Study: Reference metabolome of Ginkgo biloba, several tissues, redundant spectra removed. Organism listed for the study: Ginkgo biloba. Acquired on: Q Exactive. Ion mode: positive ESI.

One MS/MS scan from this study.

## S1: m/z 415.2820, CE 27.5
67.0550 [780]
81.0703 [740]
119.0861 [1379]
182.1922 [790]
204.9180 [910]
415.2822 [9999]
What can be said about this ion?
Ion formula probably C24H40NaO4+. (p = 0.89).
Peak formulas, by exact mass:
- 415.2822 C24H40NaO4+ precursor
- 119.0861 C9H11+
- 81.0703 C6H9+
- 67.0550 C5H7+
